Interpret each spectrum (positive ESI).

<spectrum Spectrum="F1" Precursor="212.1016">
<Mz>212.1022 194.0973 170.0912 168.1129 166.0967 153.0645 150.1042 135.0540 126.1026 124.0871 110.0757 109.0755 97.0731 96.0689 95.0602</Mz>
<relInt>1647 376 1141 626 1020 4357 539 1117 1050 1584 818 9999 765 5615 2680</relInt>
<annotation>"C9H14N3O3+ (precursor)" "" "C7H12N3O2+ loss of C2H2O" "C8H14N3O+ loss of CO2" "C8H12N3O+ loss of CH2O2" "C7H9N2O2+ loss of C2H5NO" "" "C7H7N2O+ loss of C2H7NO2" "C6H12N3+ loss of C3H2O3" "C6H10N3+ loss of C3H4O3" "" "C6H9N2+" "" "" "C5H7N2+"</annotation>
</spectrum>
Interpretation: Tentatively N-Acetyl-3-methylhistidine, CC(=O)NC(Cc1cncn1C)C(=O)O (C9H13N3O3, [M+H]+). Likely class: Carboxylic acids and derivatives. Confidence 0.70. Eluted at 11 s.
Possible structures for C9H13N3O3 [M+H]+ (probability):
- 0.70 N-Acetyl-3-methylhistidine, CC(=O)NC(Cc1cncn1C)C(=O)O
- 0.07 N-Acetyl-1-methyl-histidine, CC(=O)NC(Cc1cn(C)cn1)C(=O)O
- 0.23 none of these

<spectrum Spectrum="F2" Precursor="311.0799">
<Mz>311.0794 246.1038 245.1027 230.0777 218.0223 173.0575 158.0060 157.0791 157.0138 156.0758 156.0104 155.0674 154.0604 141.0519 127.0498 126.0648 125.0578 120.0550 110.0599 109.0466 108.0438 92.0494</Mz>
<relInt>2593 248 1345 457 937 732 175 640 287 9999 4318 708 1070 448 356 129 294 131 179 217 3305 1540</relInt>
<annotation>"C12H15N4O4S+ (precursor)" "" "C12H13N4O2+ loss of H2O2S" "" "C6H8N3O4S+ loss of C6H7N" "" "" "" "" "C6H10N3O2+" "C6H6NO2S+" "" "C6H8N3O2+" "" "" "" "" "" "" "" "C6H6NO+" "C6H6N+"</annotation>
</spectrum>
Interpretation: [M+H]+ of C12H14N4O4S, probably Sulfadimethoxine, COc1cc(NS(=O)(=O)c2ccc(N)cc2)nc(OC)n1. Likely class: Benzene and substituted derivatives. Confidence 0.79. Eluted at 258 s.
Possible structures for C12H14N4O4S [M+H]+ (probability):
- 0.79 Sulfadimethoxine, COc1cc(NS(=O)(=O)c2ccc(N)cc2)nc(OC)n1
- 0.09 sulphamoprine, COc1cc(OC)nc(NS(=O)(=O)c2ccc(N)cc2)n1
- 0.05 Sulfadoxine, COc1ncnc(NS(=O)(=O)c2ccc(N)cc2)c1OC
- 0.07 none of these

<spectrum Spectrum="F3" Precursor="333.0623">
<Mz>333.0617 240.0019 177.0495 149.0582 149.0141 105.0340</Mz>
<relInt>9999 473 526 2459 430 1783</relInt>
<annotation>"C12H14N4NaO4S+ (precursor)" "" "C6H8N3NaO2+•" "C7H7N3O+•" "C5H6N2NaS+" "C7H5O+"</annotation>
</spectrum>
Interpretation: [M+Na]+ of C12H14N4O4S, probably Sulfadimethoxine, COc1cc(NS(=O)(=O)c2ccc(N)cc2)nc(OC)n1. Likely class: Benzene and substituted derivatives. This ion alone may not settle the call. Confidence 0.73. Eluted at 260 s.

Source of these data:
MS platform: maXis
This injection: method: C18 RP-UHPLC, positive polarity, Bruker maXis Impact; run type: blank
Dataset: GFOP - Food - Plate5 meat
Tags: Global FoodOmics, food, metabolome, meat, raw, microbiome
Accession: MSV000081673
